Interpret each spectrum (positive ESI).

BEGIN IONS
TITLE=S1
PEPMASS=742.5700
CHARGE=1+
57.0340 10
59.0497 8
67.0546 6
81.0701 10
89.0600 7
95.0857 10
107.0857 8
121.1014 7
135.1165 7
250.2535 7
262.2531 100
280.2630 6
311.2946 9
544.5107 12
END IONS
Ion formula probably C38H80NO12+. This spectrum alone may not be enough to confirm it. Estimated probability 0.53. Elutes at 401 s.
Peak assignments: 57.0340: C3H5O+ | 59.0497: C3H7O+ | 67.0546: C5H7+ | 81.0701: C6H9+ | 89.0600: C4H9O2+ | 95.0857: C7H11+ | 107.0857: C8H11+ | 135.1165: C10H15+ | 250.2535: C17H32N+ | 262.2531: C18H32N+ | 280.2630: C18H34NO+ | 311.2946: C20H39O2+ | 544.5107: C36H66NO2+

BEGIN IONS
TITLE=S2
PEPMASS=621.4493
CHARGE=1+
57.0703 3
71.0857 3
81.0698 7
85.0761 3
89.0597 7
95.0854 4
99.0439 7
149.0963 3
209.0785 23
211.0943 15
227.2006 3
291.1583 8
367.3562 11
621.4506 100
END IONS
C38H62NaO5+; most likely C38H62O5 as [M+Na]+. No structure assigned. Another ion of the same compound would help confirm this. Estimated probability 0.74. Elutes at 403 s.
Peak assignments: 57.0703: C4H9+ | 71.0857: C5H11+ | 81.0698: C6H9+ | 95.0854: C7H11+ | 99.0439: C5H7O2+ | 149.0963: C10H13O+ | 209.0785: C9H14NaO4+ | 211.0943: C9H16NaO4+ | 227.2006: C14H27O2+ | 367.3562: C24H47O2+ | 621.4506: precursor

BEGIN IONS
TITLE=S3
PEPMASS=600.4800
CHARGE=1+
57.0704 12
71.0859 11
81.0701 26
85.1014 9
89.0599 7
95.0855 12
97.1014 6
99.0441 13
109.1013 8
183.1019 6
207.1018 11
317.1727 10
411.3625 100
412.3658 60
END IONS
Ion formula probably C34H66NO7+. This scan alone may not settle the call. Elutes at 399 s.

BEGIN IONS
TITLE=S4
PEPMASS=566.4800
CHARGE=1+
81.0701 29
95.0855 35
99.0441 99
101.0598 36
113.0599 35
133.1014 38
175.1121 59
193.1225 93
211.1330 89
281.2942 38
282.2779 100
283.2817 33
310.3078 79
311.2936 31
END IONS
Fragments with one fitting formula: 133.1014 C10H13+, 113.0599 C6H9O2+, 101.0598 C5H9O2+, 95.0855 C7H11+, 81.0701 C6H9+. Elutes at 397 s.

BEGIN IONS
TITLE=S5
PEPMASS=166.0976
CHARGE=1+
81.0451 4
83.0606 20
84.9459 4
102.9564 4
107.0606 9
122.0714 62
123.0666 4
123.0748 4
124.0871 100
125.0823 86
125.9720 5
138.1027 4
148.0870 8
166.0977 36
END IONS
C8H12N3O+; most likely C8H11N3O as [M+H]+. No structure assigned. Estimated probability 0.88. Elutes at 399 s.
Peak assignments: 81.0451: C4H5N2+ (loss of C4H7NO) | 83.0606: C4H7N2+ (loss of C4H5NO) | 107.0606: C6H7N2+ (loss of C2H5NO) | 122.0714: C6H8N3+ (loss of C2H4O) | 124.0871: C6H10N3+ (loss of C2H2O) | 138.1027: C7H12N3+ (loss of CO) | 148.0870: C8H10N3+ (loss of H2O) | 166.0977: precursor
Structure candidates for C8H11N3O [M+H]+, most likely first: N-[(2-methylpyrimidin-4-yl)methyl]acetamide, CC(=O)NCc1ccnc(C)n1 (0.05) | CC(=O)Cc1cnc(C)nc1N (in silico) (0.05) | Cc1ncc(CCC=O)c(N)n1 (in silico) (0.03) | something else (0.87)

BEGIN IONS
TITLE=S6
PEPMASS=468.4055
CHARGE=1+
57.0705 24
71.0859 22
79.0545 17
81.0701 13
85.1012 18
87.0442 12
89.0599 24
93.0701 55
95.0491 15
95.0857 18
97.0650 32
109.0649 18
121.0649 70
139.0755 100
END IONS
Fragments with one fitting formula: 121.0649 C8H9O+, 109.0649 C7H9O+, 97.0650 C6H9O+, 95.0857 C7H11+, 93.0701 C7H9+, 89.0599 C4H9O2+, 87.0442 C4H7O2+, 85.1012 C6H13+, 81.0701 C6H9+, 79.0545 C6H7+, 71.0859 C5H11+, 57.0705 C4H9+. Commonly read as 89.0599 (polyethylene glycol unit), though other structures fit. Elutes at 396 s.

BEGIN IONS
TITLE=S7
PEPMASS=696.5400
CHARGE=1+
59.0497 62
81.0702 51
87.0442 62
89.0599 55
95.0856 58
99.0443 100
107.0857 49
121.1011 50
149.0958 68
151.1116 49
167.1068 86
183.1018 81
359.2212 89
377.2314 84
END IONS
Tentative formulas, best first: C40H74NO8+ (100% of fragment height). Top candidate: [M+H]+ of C40H73NO8. Under C40H74NO8+: fragment formulas: 377.2314 C22H33O5+, 359.2212 C22H31O4+, 183.1018 C10H15O3+, 167.1068 C10H15O2+, 151.1116 C10H15O+, 149.0958 C10H13O+, 107.0857 C8H11+, 99.0443 C5H7O2+, 95.0856 C7H11+, 87.0442 C4H7O2+, 81.0702 C6H9+, 59.0497 C3H7O+. Elutes at 400 s.

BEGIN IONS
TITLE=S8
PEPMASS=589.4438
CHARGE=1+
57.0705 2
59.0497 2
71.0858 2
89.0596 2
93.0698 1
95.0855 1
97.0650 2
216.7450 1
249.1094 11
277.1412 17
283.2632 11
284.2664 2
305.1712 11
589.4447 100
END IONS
Fragments with one fitting formula: 97.0650 C6H9O+, 95.0855 C7H11+, 93.0698 C7H9+, 89.0596 C4H9O2+, 71.0858 C5H11+, 59.0497 C3H7O+, 57.0705 C4H9+. Tentative formulas, best first: C31H61N2O8+ (83% of fragment height). Elutes at 404 s.

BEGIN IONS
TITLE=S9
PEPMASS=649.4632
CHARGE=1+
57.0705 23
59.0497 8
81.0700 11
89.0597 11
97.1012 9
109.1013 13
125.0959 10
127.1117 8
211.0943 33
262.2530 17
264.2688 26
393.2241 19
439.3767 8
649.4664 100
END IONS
Ion formula probably C36H66NaO8+. Elutes at 400 s.
Peak assignments: 57.0705: C4H9+ | 59.0497: C3H7O+ | 81.0700: C6H9+ | 97.1012: C7H13+ | 109.1013: C8H13+ | 127.1117: C8H15O+ | 211.0943: C9H16NaO4+ | 393.2241: C20H34NaO6+ | 649.4664: precursor

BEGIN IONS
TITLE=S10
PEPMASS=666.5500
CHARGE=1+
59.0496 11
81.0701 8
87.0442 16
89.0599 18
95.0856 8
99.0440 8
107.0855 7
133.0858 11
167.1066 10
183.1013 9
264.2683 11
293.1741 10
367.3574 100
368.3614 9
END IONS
Fragments with one fitting formula: 107.0855 C8H11+, 95.0856 C7H11+, 89.0599 C4H9O2+, 87.0442 C4H7O2+, 81.0701 C6H9+, 59.0496 C3H7O+. Commonly read as 89.0599 (polyethylene glycol unit), though other structures fit. Elutes at 401 s.

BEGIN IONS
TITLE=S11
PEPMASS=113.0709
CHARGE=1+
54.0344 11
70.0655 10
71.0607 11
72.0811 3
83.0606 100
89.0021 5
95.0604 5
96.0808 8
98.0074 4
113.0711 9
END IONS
C5H9N2O+; most likely C5H8N2O as [M+H]+. No structure assigned. Estimated probability 0.78. Elutes at 400 s.
Peak assignments: 54.0344: C3H4N+ (loss of C2H5NO) | 70.0655: C4H8N+ (loss of HNCO) | 71.0607: C3H7N2+ (loss of C2H2O) | 83.0606: C4H7N2+ (loss of CH2O) | 95.0604: C5H7N2+ (loss of H2O) | 113.0711: precursor

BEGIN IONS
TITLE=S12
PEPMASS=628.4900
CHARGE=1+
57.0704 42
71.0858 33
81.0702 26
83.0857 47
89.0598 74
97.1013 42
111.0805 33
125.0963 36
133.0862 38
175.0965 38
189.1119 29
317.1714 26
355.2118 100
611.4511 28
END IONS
Fragments with one fitting formula: 133.0862 C6H13O3+, 97.1013 C7H13+, 89.0598 C4H9O2+, 83.0857 C6H11+, 81.0702 C6H9+, 71.0858 C5H11+, 57.0704 C4H9+. Commonly read as 133.0862 (polyethylene glycol unit), 89.0598 (polyethylene glycol unit), though other structures fit. Elutes at 399 s.

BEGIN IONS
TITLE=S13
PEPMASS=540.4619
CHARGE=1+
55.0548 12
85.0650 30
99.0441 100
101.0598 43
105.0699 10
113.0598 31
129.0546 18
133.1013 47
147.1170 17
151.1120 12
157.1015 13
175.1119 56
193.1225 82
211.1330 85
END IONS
Ion formula probably C32H62NO5+. Estimated probability 0.58. Elutes at 400 s.
Peak assignments: 55.0548: C4H7+ | 85.0650: C5H9O+ | 99.0441: C5H7O2+ | 101.0598: C5H9O2+ | 105.0699: C8H9+ | 113.0598: C6H9O2+ | 129.0546: C6H9O3+ | 133.1013: C10H13+ | 147.1170: C11H15+ | 151.1120: C10H15O+ | 157.1015: C12H13+ | 175.1119: C12H15O+ | 193.1225: C12H17O2+ | 211.1330: C12H19O3+

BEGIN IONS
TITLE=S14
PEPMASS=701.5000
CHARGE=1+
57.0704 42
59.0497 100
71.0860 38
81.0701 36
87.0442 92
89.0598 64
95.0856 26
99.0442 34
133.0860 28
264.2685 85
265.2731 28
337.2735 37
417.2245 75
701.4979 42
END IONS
Fragments with one fitting formula: 133.0860 C6H13O3+, 99.0442 C5H7O2+, 95.0856 C7H11+, 89.0598 C4H9O2+, 87.0442 C4H7O2+, 81.0701 C6H9+, 71.0860 C5H11+, 59.0497 C3H7O+, 57.0704 C4H9+. Commonly read as 133.0860 (polyethylene glycol unit), 89.0598 (polyethylene glycol unit), though other structures fit. Elutes at 403 s.

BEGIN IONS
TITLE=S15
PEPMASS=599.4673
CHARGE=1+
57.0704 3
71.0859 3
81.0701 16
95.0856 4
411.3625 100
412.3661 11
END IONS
C38H63O5+; most likely C38H62O5 as [M+H]+. No structure assigned. Estimated probability 0.79. Elutes at 403 s.
Peak assignments: 81.0701: C6H9+ | 411.3625: C29H47O+
Structure candidates for C38H62O5 [M+H]+, most likely first: CCC(CCC(C)C1CCC2C3C(=O)C=C4CC(OC(=O)CCCCCCCC(=O)O)CCC4(C)C3CCC12C)C(C)C (in silico) (0.13) | CCCCCCCCCCCCC=CC12C(=O)OC3(C)OC4(C)OC(=O)C(=CC1CCCCCCCCCCCC)C4C32 (0.06) | something else (0.81)

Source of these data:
Organism: Homo sapiens
Mass spectrometer: Q Exactive
Material: nasal cavity
Extract: ethanol-water (9:1)
Clinical group: healthy
Method: C18 positive ESI, Q Exactive
Data set: Amerindians UrbanizationGradient
Keywords: feces, urine, skin, urban
